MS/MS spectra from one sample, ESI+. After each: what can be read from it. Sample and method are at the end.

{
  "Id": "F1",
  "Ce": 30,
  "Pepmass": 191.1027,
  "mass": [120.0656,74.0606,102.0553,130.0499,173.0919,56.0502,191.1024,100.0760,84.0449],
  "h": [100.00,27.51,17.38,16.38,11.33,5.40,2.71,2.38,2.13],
  "label": ["C4H10NO3+ loss of C3H5NO","C3H8NO+","C4H8NO2+ loss of C3H7NO2","C5H8NO3+ loss of C2H7NO","C7H13N2O3+ loss of H2O","C3H6N+","C7H15N2O4+ (precursor)","",""]
}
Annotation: [M+H]+ of C7H14N2O4; a weak lead is alanyl-threonine, CC(N)C(=O)NC(C(=O)O)C(C)O or something close to it. Class: Carboxylic acids and derivatives. Estimated probability 0.53.
Chance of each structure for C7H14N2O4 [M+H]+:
  alanyl-threonine, CC(N)C(=O)NC(C(=O)O)C(C)O, p=53%
  other, p=47%

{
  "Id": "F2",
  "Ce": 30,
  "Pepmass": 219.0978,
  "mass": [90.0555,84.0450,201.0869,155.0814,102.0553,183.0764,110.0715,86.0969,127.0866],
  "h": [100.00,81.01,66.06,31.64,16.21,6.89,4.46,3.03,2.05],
  "label": ["C3H8NO2+","C4H6NO+","C8H13N2O4+ loss of H2O","C7H11N2O2+ loss of CH2O2 + H2O","C4H8NO2+","C8H11N2O3+ loss of 2 H2O","","",""]
}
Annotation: [M+H]+ of C8H14N2O5; a weak lead is r-glutamyl alanine, CC(NC(=O)C(N)CCC(=O)O)C(=O)O or something close to it. Estimated probability 0.68.
Chance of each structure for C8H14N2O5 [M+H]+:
  r-glutamyl alanine, CC(NC(=O)C(N)CCC(=O)O)C(=O)O, p=68%
  Alanine glutamate, CC(N)C(=O)NC(CCC(=O)O)C(=O)O, p=4%
  other, p=28%

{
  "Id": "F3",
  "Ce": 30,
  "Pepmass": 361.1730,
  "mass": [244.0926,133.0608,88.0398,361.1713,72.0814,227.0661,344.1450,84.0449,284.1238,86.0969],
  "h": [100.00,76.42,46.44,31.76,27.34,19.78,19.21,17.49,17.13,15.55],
  "label": ["C9H14N3O5+","C4H9N2O3+","C3H6NO2+","C14H25N4O7+ (precursor)","C4H10N+","C9H11N2O5+","C14H22N3O7+ loss of NH3","C4H6NO+","C12H18N3O5+ loss of C2H7NO2","C5H12N+"]
}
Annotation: Likely Asp-Gln-Val, CC(C)C(NC(=O)C(CCC(N)=O)NC(=O)C(N)CC(=O)O)C(=O)O or a close isomer (C14H24N4O7, [M+H]+). Estimated probability 0.71.
Chance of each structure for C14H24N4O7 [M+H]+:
  Asp-Gln-Val, CC(C)C(NC(=O)C(CCC(N)=O)NC(=O)C(N)CC(=O)O)C(=O)O, p=71%
  other, p=29%

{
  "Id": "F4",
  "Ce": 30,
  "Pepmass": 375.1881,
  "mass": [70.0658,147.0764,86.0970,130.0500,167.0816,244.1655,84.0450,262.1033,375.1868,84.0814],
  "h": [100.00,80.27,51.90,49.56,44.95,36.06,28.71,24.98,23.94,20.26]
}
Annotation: Low-mass fragments fit 167.0816 C8H11N2O2+, 147.0764 C5H11N2O3+, 130.0500 C5H8NO3+.

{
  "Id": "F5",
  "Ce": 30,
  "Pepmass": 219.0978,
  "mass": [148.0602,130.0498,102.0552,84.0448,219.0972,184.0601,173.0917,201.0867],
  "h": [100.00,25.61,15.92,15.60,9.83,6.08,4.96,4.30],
  "label": ["C5H10NO4+ loss of C3H5NO","C5H8NO3+ loss of C3H7NO2","C4H8NO2+","C4H6NO+","C8H15N2O5+ (precursor)","C8H10NO4+ loss of H2O + NH3","C7H13N2O3+ loss of CH2O2","C8H13N2O4+ loss of H2O"]
}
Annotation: Likely Alanine glutamate, CC(N)C(=O)NC(CCC(=O)O)C(=O)O or a close isomer (C8H14N2O5, [M+H]+). Class: Carboxylic acids and derivatives. Estimated probability 0.82.
Chance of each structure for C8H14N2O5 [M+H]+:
  Alanine glutamate, CC(N)C(=O)NC(CCC(=O)O)C(=O)O, p=82%
  other, p=18%

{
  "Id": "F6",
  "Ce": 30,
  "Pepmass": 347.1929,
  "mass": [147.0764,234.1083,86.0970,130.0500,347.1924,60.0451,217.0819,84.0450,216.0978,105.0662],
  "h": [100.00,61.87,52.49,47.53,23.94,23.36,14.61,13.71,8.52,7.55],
  "label": ["C5H11N2O3+","C8H16N3O5+","C5H12N+","C5H8NO3+","C14H27N4O6+ (precursor)","C2H6NO+","C8H13N2O5+","C4H6NO+","C8H14N3O4+","C3H9N2O2+"]
}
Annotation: [M+H]+ of C14H26N4O6; a weak lead is Ile-Ser-Gln, CCC(C)C(N)C(=O)NC(CO)C(=O)NC(CCC(N)=O)C(=O)O or something close to it. Class: Polypeptides. Estimated probability 0.51.
Chance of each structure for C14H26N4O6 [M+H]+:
  Ile-Ser-Gln, CCC(C)C(N)C(=O)NC(CO)C(=O)NC(CCC(N)=O)C(=O)O, p=26%
  other, p=74%

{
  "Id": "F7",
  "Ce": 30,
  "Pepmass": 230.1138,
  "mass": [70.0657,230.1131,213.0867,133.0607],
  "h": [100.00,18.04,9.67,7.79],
  "label": ["C4H8N+","C9H16N3O4+ (precursor)","C9H13N2O4+ loss of NH3","C4H9N2O3+ loss of C5H7NO"]
}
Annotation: [M+H]+ of C9H15N3O4; a weak lead is prolylasparagine, NC(=O)CC(NC(=O)C1CCCN1)C(=O)O or something close to it. Class: Peptidomimetics. Estimated probability 0.69.
Chance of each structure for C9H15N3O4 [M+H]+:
  prolylasparagine, NC(=O)CC(NC(=O)C1CCCN1)C(=O)O, p=69%
  other, p=31%

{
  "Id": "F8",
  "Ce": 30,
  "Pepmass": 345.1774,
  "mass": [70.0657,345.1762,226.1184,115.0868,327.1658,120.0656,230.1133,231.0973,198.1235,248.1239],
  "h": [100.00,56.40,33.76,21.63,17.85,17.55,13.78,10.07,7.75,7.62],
  "label": ["C4H8N+","C14H25N4O6+ (precursor)","C10H16N3O3+","C5H11N2O+","C14H23N4O5+ loss of H2O","C4H10NO3+","C9H16N3O4+","C9H15N2O5+","C9H16N3O2+","C9H18N3O5+ loss of C5H7NO"]
}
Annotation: Likely Pro-Gln-Thr, CC(O)C(NC(=O)C(CCC(N)=O)NC(=O)C1CCCN1)C(=O)O or a close isomer (C14H24N4O6, [M+H]+). Class: Carboxylic acids and derivatives. Estimated probability 0.72.
Chance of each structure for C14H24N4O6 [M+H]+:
  Pro-Gln-Thr, CC(O)C(NC(=O)C(CCC(N)=O)NC(=O)C1CCCN1)C(=O)O, p=72%
  other, p=28%

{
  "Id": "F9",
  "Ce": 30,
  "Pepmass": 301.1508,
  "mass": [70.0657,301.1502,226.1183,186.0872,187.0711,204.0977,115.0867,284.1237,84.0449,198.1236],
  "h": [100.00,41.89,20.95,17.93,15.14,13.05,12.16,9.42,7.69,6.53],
  "label": ["C4H8N+","C12H21N4O5+ (precursor)","C10H16N3O3+ loss of C2H5NO2","C7H12N3O3+","C7H11N2O4+","C7H14N3O4+ loss of C5H7NO","C5H11N2O+","C12H18N3O5+ loss of NH3","C4H6NO+","C9H16N3O2+"]
}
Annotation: Likely Pro-Gln-Gly, NC(=O)CCC(NC(=O)C1CCCN1)C(=O)NCC(=O)O or a close isomer (C12H20N4O5, [M+H]+). Estimated probability 0.74.
Chance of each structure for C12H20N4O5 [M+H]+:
  Pro-Gln-Gly, NC(=O)CCC(NC(=O)C1CCCN1)C(=O)NCC(=O)O, p=74%
  other, p=26%

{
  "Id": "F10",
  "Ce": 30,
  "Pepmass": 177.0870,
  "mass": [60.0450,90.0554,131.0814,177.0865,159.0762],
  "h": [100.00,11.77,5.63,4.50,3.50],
  "label": ["C2H6NO+","C3H8NO2+ loss of C3H5NO2","C5H11N2O2+ loss of CH2O2","C6H13N2O4+ (precursor)",""]
}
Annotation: [M+H]+ of C6H12N2O4; a weak lead is H-ser-ala-oh, CC(NC(=O)C(N)CO)C(=O)O or something close to it. Class: Carboxylic acids and derivatives. Estimated probability 0.70.
Chance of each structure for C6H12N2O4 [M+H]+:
  H-ser-ala-oh, CC(NC(=O)C(N)CO)C(=O)O, p=70%
  other, p=30%

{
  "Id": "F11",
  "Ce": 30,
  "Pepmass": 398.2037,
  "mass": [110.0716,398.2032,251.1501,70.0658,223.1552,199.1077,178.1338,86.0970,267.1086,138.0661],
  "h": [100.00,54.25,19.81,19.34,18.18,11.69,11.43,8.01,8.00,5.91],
  "label": ["C5H8N3+","C17H28N5O6+ (precursor)","","C4H8N+","C11H19N4O+","C9H15N2O3+","C10H16N3+","C5H12N+","C11H15N4O4+","C6H8N3O+"]
}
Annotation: [M+H]+ of C17H27N5O6; a weak lead is CC(C)CC(NC(=O)C(CCC(=O)O)NC(=O)C(N)Cc1cnc[nH]1)C(=O)O or something close to it. Class: Polypeptides. Estimated probability 0.52.

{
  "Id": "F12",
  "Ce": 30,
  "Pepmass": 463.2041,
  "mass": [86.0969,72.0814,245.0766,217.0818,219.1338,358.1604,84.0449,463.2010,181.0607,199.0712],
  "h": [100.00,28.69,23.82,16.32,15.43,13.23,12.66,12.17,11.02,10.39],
  "label": ["C5H12N+","C4H10N+","C9H13N2O6+","C8H13N2O5+","C9H19N2O4+","C15H24N3O7+","C4H6NO+","C18H31N4O10+ (precursor)","C8H9N2O3+","C8H11N2O4+"]
}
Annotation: C18H31N4O10+; most likely C18H30N4O10 as [M+H]+. No structure assigned. Class: Polypeptides. Estimated probability 0.90.

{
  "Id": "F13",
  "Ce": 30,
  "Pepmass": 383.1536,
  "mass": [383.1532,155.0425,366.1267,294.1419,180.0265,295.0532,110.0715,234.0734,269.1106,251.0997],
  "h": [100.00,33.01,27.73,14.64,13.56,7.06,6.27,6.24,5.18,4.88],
  "label": ["C14H24N4NaO7+ (precursor)","C4H8N2NaO3+","C14H21N3NaO7+ loss of NH3","C12H21N3NaO4+ loss of C2H3NO3","C6H7NNaO4+","C10H12N2NaO7+ loss of C4H12N2","C5H8N3+","C10H13NNaO4+","C10H18N2NaO5+",""]
}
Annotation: C14H24N4NaO7+; most likely C14H24N4O7 as [M+Na]+. No structure assigned. Estimated probability 0.79.

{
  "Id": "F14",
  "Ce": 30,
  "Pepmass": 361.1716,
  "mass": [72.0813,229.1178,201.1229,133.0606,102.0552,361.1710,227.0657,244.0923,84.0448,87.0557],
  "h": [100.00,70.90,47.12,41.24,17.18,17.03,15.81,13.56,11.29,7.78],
  "label": ["C4H10N+","C10H17N2O4+","C9H17N2O3+","C4H9N2O3+","C4H8NO2+","C14H25N4O7+ (precursor)","C9H11N2O5+","C9H14N3O5+","C4H6NO+","C3H7N2O+"]
}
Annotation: [M+H]+ of C14H24N4O7; a weak lead is Val-Glu-Asn, CC(C)C(N)C(=O)NC(CCC(=O)O)C(=O)NC(CC(N)=O)C(=O)O or something close to it. Estimated probability 0.52.
Chance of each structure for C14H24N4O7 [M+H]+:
  Val-Glu-Asn, CC(C)C(N)C(=O)NC(CCC(=O)O)C(=O)NC(CC(N)=O)C(=O)O, p=15%
  other, p=85%

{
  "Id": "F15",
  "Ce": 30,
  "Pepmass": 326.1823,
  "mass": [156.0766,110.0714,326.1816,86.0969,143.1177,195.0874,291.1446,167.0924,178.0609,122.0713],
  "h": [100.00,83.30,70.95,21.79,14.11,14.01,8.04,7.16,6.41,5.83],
  "label": ["C6H10N3O2+","C5H8N3+","C14H24N5O4+ (precursor)","C5H12N+","C7H15N2O+","C8H11N4O2+","C14H19N4O3+ loss of H2O + NH3","C7H11N4O+","C8H8N3O2+","C6H8N3+"]
}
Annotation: [M+H]+ of C14H23N5O4; a weak lead is CCC(C)C(NC(=O)CN)C(=O)NC(Cc1cnc[nH]1)C(=O)O or something close to it. Class: Polypeptides. Estimated probability 0.52.
Chance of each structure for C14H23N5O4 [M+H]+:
  CCC(C)C(NC(=O)CN)C(=O)NC(Cc1cnc[nH]1)C(=O)O, p=38%
  CC(C)CC(NC(=O)CN)C(=O)NC(Cc1cnc[nH]1)C(=O)O, p=5%
  other, p=57%

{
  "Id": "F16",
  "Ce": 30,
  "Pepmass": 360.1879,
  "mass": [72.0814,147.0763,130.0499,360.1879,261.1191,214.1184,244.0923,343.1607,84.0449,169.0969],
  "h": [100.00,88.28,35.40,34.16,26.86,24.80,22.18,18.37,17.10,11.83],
  "label": ["C4H10N+","C5H11N2O3+","C5H8NO3+","C14H26N5O6+ (precursor)","C9H17N4O5+ loss of C5H9NO","C9H16N3O3+","C9H14N3O5+","C14H23N4O6+ loss of NH3","C4H6NO+","C8H13N2O2+"]
}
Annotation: [M+H]+ of C14H25N5O6; a weak lead is Val-Asn-Gln, CC(C)C(N)C(=O)NC(CC(N)=O)C(=O)NC(CCC(N)=O)C(=O)O or something close to it. Class: Polypeptides. Estimated probability 0.65.
Chance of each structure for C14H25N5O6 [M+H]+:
  Val-Asn-Gln, CC(C)C(N)C(=O)NC(CC(N)=O)C(=O)NC(CCC(N)=O)C(=O)O, p=65%
  other, p=35%

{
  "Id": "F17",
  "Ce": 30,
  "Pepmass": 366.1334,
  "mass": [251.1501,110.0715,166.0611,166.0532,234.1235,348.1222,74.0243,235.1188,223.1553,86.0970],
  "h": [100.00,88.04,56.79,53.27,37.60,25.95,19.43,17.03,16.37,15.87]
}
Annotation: Precursor loses H2O to 348.1222. Low-mass fragments fit 110.0715 C5H8N3+, 86.0970 C5H12N+.

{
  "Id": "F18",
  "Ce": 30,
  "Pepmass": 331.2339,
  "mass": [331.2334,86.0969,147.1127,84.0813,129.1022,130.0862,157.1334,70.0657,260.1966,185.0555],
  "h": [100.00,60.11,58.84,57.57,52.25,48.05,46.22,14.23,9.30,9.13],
  "label": ["C15H31N4O4+ (precursor)","C5H12N+","C6H15N2O2+","C5H10N+","C6H13N2O+","C6H12NO2+","C8H17N2O+","C4H8N+","C12H26N3O3+ loss of C3H5NO",""]
}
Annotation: [M+H]+ of C15H30N4O4; a weak lead is alanylisoleucyllysine, CCC(C)C(NC(=O)C(C)N)C(=O)NC(CCCCN)C(=O)O or something close to it. Class: Polypeptides. Estimated probability 0.51.
Chance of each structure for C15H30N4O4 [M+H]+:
  alanylisoleucyllysine, CCC(C)C(NC(=O)C(C)N)C(=O)NC(CCCCN)C(=O)O, p=8%
  alanylleucyllysine, CC(C)CC(NC(=O)C(C)N)C(=O)NC(CCCCN)C(=O)O, p=6%
  other, p=86%

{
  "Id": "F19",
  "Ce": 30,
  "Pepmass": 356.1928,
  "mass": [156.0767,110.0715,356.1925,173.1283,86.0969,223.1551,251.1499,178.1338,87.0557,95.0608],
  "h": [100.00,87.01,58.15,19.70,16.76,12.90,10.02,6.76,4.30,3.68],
  "label": ["C6H10N3O2+","C5H8N3+","C15H26N5O5+ (precursor)","C8H17N2O2+","C5H12N+","","C12H19N4O2+","C10H16N3+","C3H7N2O+",""]
}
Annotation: [M+H]+ of C15H25N5O5; a weak lead is CC(C)CC(NC(=O)C(N)CO)C(=O)NC(Cc1cnc[nH]1)C(=O)O or something close to it. Estimated probability 0.51.

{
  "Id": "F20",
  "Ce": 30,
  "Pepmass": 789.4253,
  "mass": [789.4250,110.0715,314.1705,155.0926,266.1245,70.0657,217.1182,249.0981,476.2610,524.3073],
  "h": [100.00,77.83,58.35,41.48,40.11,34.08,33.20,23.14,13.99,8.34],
  "label": ["C36H57N10O10+ (precursor)","C5H8N3+","C14H24N3O5+","C6H11N4O+","","C4H8N+","C9H17N2O4+","","",""]
}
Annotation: Tentative composition C36H57N10O10+. Estimated probability 0.68.
Chance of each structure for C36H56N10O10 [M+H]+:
  CC(C)CC(NC(=O)C1CCCN1C(=O)C(CCC(N)=O)NC(=O)C(N)Cc1cnc[nH]1)C(=O)N1CCCC1C(=O)N1CCCC1C(=O)NC(C(=O)O)C(C)O (in silico), p=8%
  CCC(C)C(NC(=O)C1CCCN1C(=O)C(CCC(N)=O)NC(=O)C(N)Cc1cnc[nH]1)C(=O)N1CCCC1C(=O)N1CCCC1C(=O)NC(C(=O)O)C(C)O (in silico), p=3%
  other, p=89%

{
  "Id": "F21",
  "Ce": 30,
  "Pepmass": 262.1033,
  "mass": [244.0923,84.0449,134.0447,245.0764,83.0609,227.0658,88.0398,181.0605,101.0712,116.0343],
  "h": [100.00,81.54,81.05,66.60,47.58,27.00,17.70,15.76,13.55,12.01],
  "label": ["C9H14N3O5+ loss of H2O","C4H6NO+","C4H8NO4+","C9H13N2O6+ loss of NH3","C4H7N2+","C9H11N2O5+ loss of H2O + NH3","C3H6NO2+","C8H9N2O3+ loss of CH7NO3","C4H9N2O+","C4H6NO3+"]
}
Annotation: [M+H]+ of C9H15N3O6; a weak lead is Gln-Asp, NC(=O)CCC(N)C(=O)NC(CC(=O)O)C(=O)O or something close to it. Class: Carboxylic acids and derivatives. Estimated probability 0.50.
Chance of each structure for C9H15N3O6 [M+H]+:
  Gln-Asp, NC(=O)CCC(N)C(=O)NC(CC(=O)O)C(=O)O, p=50%
  aspartylglutamine, NC(=O)CCC(NC(=O)C(N)CC(=O)O)C(=O)O, p=4%
  glu-asn, NC(=O)CC(NC(=O)C(N)CCC(=O)O)C(=O)O, p=3%
  other, p=43%

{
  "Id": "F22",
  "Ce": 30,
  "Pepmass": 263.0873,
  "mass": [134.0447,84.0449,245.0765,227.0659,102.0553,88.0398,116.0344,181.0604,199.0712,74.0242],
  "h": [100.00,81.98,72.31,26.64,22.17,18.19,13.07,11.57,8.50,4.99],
  "label": ["C4H8NO4+","C4H6NO+","C9H13N2O6+ loss of H2O","C9H11N2O5+ loss of 2 H2O","C4H8NO2+","C3H6NO2+","C4H6NO3+","C8H9N2O3+ loss of CH6O4","C8H11N2O4+ loss of CH2O2 + H2O","C2H4NO2+"]
}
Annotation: [M+H]+ of C9H14N2O7; a weak lead is NC(CCC(=O)O)C(=O)NC(CC(=O)O)C(=O)O or something close to it. Estimated probability 0.70.
Chance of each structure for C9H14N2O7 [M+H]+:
  NC(CCC(=O)O)C(=O)NC(CC(=O)O)C(=O)O, p=70%
  Glutamylaspartate, NC(CCC(=O)NC(CC(=O)O)C(=O)O)C(=O)O, p=7%
  other, p=23%

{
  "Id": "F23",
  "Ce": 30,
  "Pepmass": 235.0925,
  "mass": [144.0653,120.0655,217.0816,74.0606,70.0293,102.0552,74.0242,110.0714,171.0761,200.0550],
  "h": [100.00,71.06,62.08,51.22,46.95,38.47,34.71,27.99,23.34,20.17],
  "label": ["C6H10NO3+ loss of C2H5NO3","C4H10NO3+","C8H13N2O5+ loss of H2O","C3H8NO+","C3H4NO+","C4H8NO2+","C2H4NO2+","","C7H11N2O3+ loss of CH2O2 + H2O","C8H10NO5+ loss of H2O + NH3"]
}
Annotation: [M+H]+ of C8H14N2O6; a weak lead is beta-aspartyl-threonine, CC(O)C(NC(=O)CC(N)C(=O)O)C(=O)O or something close to it. Estimated probability 0.51.
Chance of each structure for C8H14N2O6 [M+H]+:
  beta-aspartyl-threonine, CC(O)C(NC(=O)CC(N)C(=O)O)C(=O)O, p=38%
  aspartylthreonine, CC(O)C(NC(=O)C(N)CC(=O)O)C(=O)O, p=9%
  other, p=53%

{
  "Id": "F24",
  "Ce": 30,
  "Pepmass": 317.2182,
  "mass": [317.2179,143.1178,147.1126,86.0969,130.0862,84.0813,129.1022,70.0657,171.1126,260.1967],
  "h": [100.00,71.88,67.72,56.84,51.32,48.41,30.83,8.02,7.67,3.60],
  "label": ["C14H29N4O4+ (precursor)","C7H15N2O+","C6H15N2O2+","C5H12N+","C6H12NO2+","C5H10N+","C6H13N2O+","C4H8N+","C8H15N2O2+","C12H26N3O3+ loss of C2H3NO"]
}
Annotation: [M+H]+ of C14H28N4O4; a weak lead is glycylisoleucyllysine, CCC(C)C(NC(=O)CN)C(=O)NC(CCCCN)C(=O)O or something close to it. Class: Polypeptides. Estimated probability 0.51.
Chance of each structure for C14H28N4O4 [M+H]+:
  glycylisoleucyllysine, CCC(C)C(NC(=O)CN)C(=O)NC(CCCCN)C(=O)O, p=9%
  glycylleucyllysine, CC(C)CC(NC(=O)CN)C(=O)NC(CCCCN)C(=O)O, p=4%
  other, p=87%

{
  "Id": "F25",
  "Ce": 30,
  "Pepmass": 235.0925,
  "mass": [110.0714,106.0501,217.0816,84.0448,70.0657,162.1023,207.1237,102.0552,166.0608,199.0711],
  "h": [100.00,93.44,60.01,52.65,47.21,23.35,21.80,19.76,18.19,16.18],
  "label": ["","C3H8NO3+","C8H13N2O5+ loss of H2O","C4H6NO+","C4H8N+","","","C4H8NO2+","","C8H11N2O4+ loss of 2 H2O"]
}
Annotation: C8H15N2O6+; most likely C8H14N2O6 as [M+H]+. No structure assigned. Class: Carboxylic acids and derivatives. Estimated probability 0.95.
Chance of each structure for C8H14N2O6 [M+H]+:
  NC(CCC(=O)NC(CO)C(=O)O)C(=O)O, p=43%
  H-glu-ser-oh, NC(CCC(=O)O)C(=O)NC(CO)C(=O)O, p=5%
  other, p=52%

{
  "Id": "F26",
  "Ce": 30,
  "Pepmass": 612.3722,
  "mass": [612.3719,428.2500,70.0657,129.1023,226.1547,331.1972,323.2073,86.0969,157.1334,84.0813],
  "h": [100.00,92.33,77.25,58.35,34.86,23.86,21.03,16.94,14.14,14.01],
  "label": ["C28H50N7O8+ (precursor)","C19H34N5O6+","C4H8N+","C6H13N2O+","C11H20N3O2+","C14H27N4O5+","","C5H12N+","C8H17N2O+","C5H10N+"]
}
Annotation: Tentative composition C28H50N7O8+. Estimated probability 0.58.

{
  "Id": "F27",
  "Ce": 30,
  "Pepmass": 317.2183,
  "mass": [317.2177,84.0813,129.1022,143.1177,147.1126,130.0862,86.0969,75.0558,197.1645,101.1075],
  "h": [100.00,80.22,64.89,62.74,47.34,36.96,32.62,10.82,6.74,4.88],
  "label": ["C14H29N4O4+ (precursor)","C5H10N+","C6H13N2O+","C7H15N2O+","C6H15N2O2+","C6H12NO2+","C5H12N+","C2H7N2O+","C11H21N2O+","C5H13N2+"]
}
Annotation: [M+H]+ of C14H28N4O4; a weak lead is glycylisoleucyllysine, CCC(C)C(NC(=O)CN)C(=O)NC(CCCCN)C(=O)O or something close to it. Estimated probability 0.51.
Chance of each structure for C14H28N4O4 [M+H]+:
  glycylisoleucyllysine, CCC(C)C(NC(=O)CN)C(=O)NC(CCCCN)C(=O)O, p=9%
  glycylleucyllysine, CC(C)CC(NC(=O)CN)C(=O)NC(CCCCN)C(=O)O, p=4%
  other, p=87%

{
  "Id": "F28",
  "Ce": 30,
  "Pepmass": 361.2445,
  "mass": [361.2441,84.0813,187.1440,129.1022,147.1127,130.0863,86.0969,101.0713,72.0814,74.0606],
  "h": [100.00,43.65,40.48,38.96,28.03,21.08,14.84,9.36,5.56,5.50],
  "label": ["C16H33N4O5+ (precursor)","C5H10N+","C9H19N2O2+","C6H13N2O+","C6H15N2O2+","C6H12NO2+","C5H12N+","C4H9N2O+","C4H10N+","C3H8NO+"]
}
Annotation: C16H33N4O5+; most likely C16H32N4O5 as [M+H]+. No structure assigned. Class: Polypeptides. Estimated probability 0.98.
Chance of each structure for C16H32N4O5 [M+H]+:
  threonylisoleucyllysine, CCC(C)C(NC(=O)C(N)C(C)O)C(=O)NC(CCCCN)C(=O)O, p=18%
  threonylleucyllysine, CC(C)CC(NC(=O)C(N)C(C)O)C(=O)NC(CCCCN)C(=O)O, p=5%
  other, p=77%

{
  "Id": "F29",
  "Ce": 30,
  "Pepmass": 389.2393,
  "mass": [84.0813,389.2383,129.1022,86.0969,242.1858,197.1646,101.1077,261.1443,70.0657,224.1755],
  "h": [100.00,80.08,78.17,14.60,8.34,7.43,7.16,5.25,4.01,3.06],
  "label": ["C5H10N+","C17H33N4O6+ (precursor)","C6H13N2O+","C5H12N+","C12H24N3O2+","C11H21N2O+","C5H13N2+","C11H21N2O5+","C4H8N+",""]
}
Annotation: [M+H]+ of C17H32N4O6; a weak lead is Lys-Ile-Glu, CCC(C)C(NC(=O)C(N)CCCCN)C(=O)NC(CCC(=O)O)C(=O)O or something close to it. Class: Polypeptides. Estimated probability 0.51.
Chance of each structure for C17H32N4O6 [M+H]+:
  Lys-Ile-Glu, CCC(C)C(NC(=O)C(N)CCCCN)C(=O)NC(CCC(=O)O)C(=O)O, p=30%
  Lys-Leu-Glu, CC(C)CC(NC(=O)C(N)CCCCN)C(=O)NC(CCC(=O)O)C(=O)O, p=11%
  other, p=59%

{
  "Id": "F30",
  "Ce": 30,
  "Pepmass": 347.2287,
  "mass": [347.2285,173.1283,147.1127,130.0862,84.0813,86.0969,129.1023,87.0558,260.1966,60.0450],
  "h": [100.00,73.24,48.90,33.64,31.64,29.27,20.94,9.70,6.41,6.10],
  "label": ["C15H31N4O5+ (precursor)","C8H17N2O2+","C6H15N2O2+","C6H12NO2+","C5H10N+","C5H12N+","C6H13N2O+","C3H7N2O+","C12H26N3O3+ loss of C3H5NO2","C2H6NO+"]
}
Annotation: [M+H]+ of C15H30N4O5; a weak lead is serylisoleucyllysine, CCC(C)C(NC(=O)C(N)CO)C(=O)NC(CCCCN)C(=O)O or something close to it. Class: Polypeptides. Estimated probability 0.52.
Chance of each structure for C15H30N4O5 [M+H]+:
  isoleucylseryllysine, CCC(C)C(N)C(=O)NC(CO)C(=O)NC(CCCCN)C(=O)O, p=13%
  Leu-Ser-Lys, CC(C)CC(N)C(=O)NC(CO)C(=O)NC(CCCCN)C(=O)O, p=9%
  serylisoleucyllysine, CCC(C)C(NC(=O)C(N)CO)C(=O)NC(CCCCN)C(=O)O, p=6%
  serylleucyllysine, CC(C)CC(NC(=O)C(N)CO)C(=O)NC(CCCCN)C(=O)O, p=5%
  other, p=67%

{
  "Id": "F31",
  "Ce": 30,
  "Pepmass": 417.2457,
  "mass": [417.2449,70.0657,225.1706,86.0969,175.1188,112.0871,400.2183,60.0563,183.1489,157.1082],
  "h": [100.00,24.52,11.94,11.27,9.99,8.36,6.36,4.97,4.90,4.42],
  "label": ["C17H33N6O6+ (precursor)","C4H8N+","C11H21N4O+","C5H12N+","C6H15N4O2+","C5H10N3+","C17H30N5O6+ loss of NH3","","C10H19N2O+","C6H13N4O+"]
}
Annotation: [M+H]+ of C17H32N6O6; a weak lead is Arg-Glu-Ile, CCC(C)C(NC(=O)C(CCC(=O)O)NC(=O)C(N)CCCN=C(N)N)C(=O)O or something close to it. Estimated probability 0.52.

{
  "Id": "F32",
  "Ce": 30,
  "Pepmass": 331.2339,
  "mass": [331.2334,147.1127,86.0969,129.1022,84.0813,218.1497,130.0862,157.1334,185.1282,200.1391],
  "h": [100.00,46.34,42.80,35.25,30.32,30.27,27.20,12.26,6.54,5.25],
  "label": ["C15H31N4O4+ (precursor)","C6H15N2O2+","C5H12N+","C6H13N2O+","C5H10N+","C9H20N3O3+","C6H12NO2+","C8H17N2O+","C9H17N2O2+","C9H18N3O2+"]
}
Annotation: [M+H]+ of C15H30N4O4; a weak lead is alanylisoleucyllysine, CCC(C)C(NC(=O)C(C)N)C(=O)NC(CCCCN)C(=O)O or something close to it. Class: Polypeptides. Estimated probability 0.51.
Chance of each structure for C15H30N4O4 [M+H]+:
  alanylisoleucyllysine, CCC(C)C(NC(=O)C(C)N)C(=O)NC(CCCCN)C(=O)O, p=8%
  alanylleucyllysine, CC(C)CC(NC(=O)C(C)N)C(=O)NC(CCCCN)C(=O)O, p=6%
  other, p=86%

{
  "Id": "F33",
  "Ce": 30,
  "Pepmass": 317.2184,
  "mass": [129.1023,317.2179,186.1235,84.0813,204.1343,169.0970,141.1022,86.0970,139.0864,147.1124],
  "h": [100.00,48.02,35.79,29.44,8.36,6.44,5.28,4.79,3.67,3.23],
  "label": ["C6H13N2O+","C14H29N4O4+ (precursor)","C8H16N3O2+","C5H10N+","C8H18N3O3+","C8H13N2O2+","C7H13N2O+","C5H12N+","",""]
}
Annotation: C14H29N4O4+; most likely C14H28N4O4 as [M+H]+. No structure assigned. Class: Polypeptides. A better scan would help confirm this. Estimated probability 0.87.
Chance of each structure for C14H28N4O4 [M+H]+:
  alanylvalyllysine, CC(N)C(=O)NC(C(=O)NC(CCCCN)C(=O)O)C(C)C, p=22%
  other, p=78%

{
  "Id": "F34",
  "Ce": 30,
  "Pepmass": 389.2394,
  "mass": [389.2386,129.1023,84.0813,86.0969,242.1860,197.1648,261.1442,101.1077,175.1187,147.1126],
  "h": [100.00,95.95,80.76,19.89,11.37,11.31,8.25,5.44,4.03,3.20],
  "label": ["C17H33N4O6+ (precursor)","C6H13N2O+","C5H10N+","C5H12N+","C12H24N3O2+","C11H21N2O+","C11H21N2O5+","C5H13N2+","C6H15N4O2+",""]
}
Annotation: [M+H]+ of C17H32N4O6; a weak lead is Lys-Ile-Glu, CCC(C)C(NC(=O)C(N)CCCCN)C(=O)NC(CCC(=O)O)C(=O)O or something close to it. Class: Polypeptides. Estimated probability 0.51.
Chance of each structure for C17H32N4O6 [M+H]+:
  Lys-Ile-Glu, CCC(C)C(NC(=O)C(N)CCCCN)C(=O)NC(CCC(=O)O)C(=O)O, p=30%
  Lys-Leu-Glu, CC(C)CC(NC(=O)C(N)CCCCN)C(=O)NC(CCC(=O)O)C(=O)O, p=11%
  other, p=59%
